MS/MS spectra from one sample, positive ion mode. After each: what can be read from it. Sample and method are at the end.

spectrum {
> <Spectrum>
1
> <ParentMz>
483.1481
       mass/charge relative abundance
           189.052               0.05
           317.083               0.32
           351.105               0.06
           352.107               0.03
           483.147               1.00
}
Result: Ion C20H28NaO12+, likely [M+Na]+ of C20H28O12; structure open. Class: Organooxygen compounds. Estimated probability 0.98. tR 3.3 min.
Chance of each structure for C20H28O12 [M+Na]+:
  Apiopaeonoside, COc1ccc(C(C)=O)c(OC2OC(COC3OCC(O)(CO)C3O)C(O)C(O)C2O)c1, p=11%
  Paeonolide, COc1ccc(C(C)=O)c(OC2OC(COC3OCC(O)C(O)C3O)C(O)C(O)C2O)c1, p=4%
  other, p=85%
Peak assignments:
  483.147 C20H28NaO12+ (precursor)
  189.052 C9H10NaO3+

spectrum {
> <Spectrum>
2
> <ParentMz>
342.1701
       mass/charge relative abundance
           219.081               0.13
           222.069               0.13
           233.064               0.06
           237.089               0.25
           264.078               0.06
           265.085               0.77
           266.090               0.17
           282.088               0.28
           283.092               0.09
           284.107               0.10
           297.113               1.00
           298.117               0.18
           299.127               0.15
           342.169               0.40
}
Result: Best ion formula, uncertain: C20H24NO4+. This scan alone may not settle the call. tR 3.3 min.

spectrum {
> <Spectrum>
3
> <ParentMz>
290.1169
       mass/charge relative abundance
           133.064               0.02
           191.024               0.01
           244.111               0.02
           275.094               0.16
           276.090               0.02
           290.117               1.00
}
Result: Best ion formula, uncertain: C19H16NO2+. Estimated probability 0.54. tR 4.0 min.
Chance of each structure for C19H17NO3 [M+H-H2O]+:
  Rutacridone, C=C(C)C1Cc2c(cc(O)c3c(=O)c4ccccc4n(C)c23)O1, p=26%
  other, p=74%
Peak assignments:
  290.117 C19H16NO2+ (precursor)
  275.094 C18H13NO2+•
  244.111 C18H14N+ loss of CH2O2
  133.064 C9H9O+

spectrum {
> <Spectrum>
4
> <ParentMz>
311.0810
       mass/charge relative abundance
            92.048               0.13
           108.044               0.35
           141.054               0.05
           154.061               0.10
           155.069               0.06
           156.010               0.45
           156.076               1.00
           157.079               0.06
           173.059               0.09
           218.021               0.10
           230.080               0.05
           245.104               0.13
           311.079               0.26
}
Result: [M+H]+ of C12H14N4O4S, probably Sulfadimethoxine, COc1cc(NS(=O)(=O)c2ccc(N)cc2)nc(OC)n1. Class: Benzene and substituted derivatives. Estimated probability 0.79. tR 4.3 min.
Chance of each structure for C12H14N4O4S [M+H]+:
  Sulfadimethoxine, COc1cc(NS(=O)(=O)c2ccc(N)cc2)nc(OC)n1, p=79%
  sulphamoprine, COc1cc(OC)nc(NS(=O)(=O)c2ccc(N)cc2)n1, p=9%
  Sulfadoxine, COc1ncnc(NS(=O)(=O)c2ccc(N)cc2)c1OC, p=5%
  other, p=7%
Peak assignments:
  311.079 C12H15N4O4S+ (precursor)
  218.021 C6H8N3O4S+ (piece *S(=O)(=O)Nc1cc(OC)nc(OC)n1)
  156.076 C6H10N3O2+ (piece *Nc1cc(OC)nc(OC)n1)
  156.010 C6H6NO2S+ (piece *S(=O)(=O)c1ccc(N)cc1)
  155.069 C8H11O3+
  154.061 C8H10O3+•
  141.054 C7H9O3+
  108.044 C6H6NO+
  92.048 C6H6N+ (piece *c1ccc(N)cc1)

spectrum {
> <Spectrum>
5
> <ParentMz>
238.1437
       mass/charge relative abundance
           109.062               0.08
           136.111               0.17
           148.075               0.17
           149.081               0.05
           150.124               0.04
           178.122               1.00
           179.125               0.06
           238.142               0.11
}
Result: Ion C13H20NO3+, likely [M+H]+ of C13H19NO3; structure open. Estimated probability 0.85. tR 5.4 min.
Peak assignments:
  238.142 C13H20NO3+ (precursor)
  178.122 C11H16NO+ loss of C2H4O2
  148.075 C9H10NO+ loss of C4H10O2
  136.111 C9H14N+

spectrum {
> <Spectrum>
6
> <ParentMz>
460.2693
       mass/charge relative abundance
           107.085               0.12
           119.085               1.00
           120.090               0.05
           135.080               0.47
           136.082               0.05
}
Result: Small ions: 135.080 C9H11O+, 119.085 C9H11+, 107.085 C8H11+. tR 6.3 min.

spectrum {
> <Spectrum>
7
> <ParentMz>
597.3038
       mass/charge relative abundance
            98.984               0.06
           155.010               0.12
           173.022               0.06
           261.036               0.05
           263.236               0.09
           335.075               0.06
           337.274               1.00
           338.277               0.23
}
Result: Tentatively the lipid LPI 18:2 (C27H49O12P, [M+H]+). Estimated probability 0.67. tR 6.6 min.
Peak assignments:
  337.274 C21H37O3+
  263.236 C18H31O+
  261.036 C6H14O9P+
  155.010 C3H8O5P+
  98.984 H4O4P+

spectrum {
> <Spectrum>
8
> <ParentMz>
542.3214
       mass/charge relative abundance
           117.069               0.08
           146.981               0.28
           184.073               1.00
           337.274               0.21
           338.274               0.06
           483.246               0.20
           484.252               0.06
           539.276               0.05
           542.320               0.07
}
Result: Best ion formula, uncertain: C26H50NNaO7P+. Class: Glycerophospholipids. Estimated probability 0.87. tR 6.7 min.
Peak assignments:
  542.320 C26H50NNaO7P+ (precursor)
  483.246 C23H41NaO7P+ loss of C3H9N
  337.274 C21H37O3+
  146.981 C2H5NaO4P+
  117.069 C9H9+

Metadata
Source given for the study: food metagenome
Mass spectrometer: maXis
Material: food and beverage
Extract: ethanol
Method: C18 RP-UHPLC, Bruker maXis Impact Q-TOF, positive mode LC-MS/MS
Dataset: Global Foodomics dataset 3500
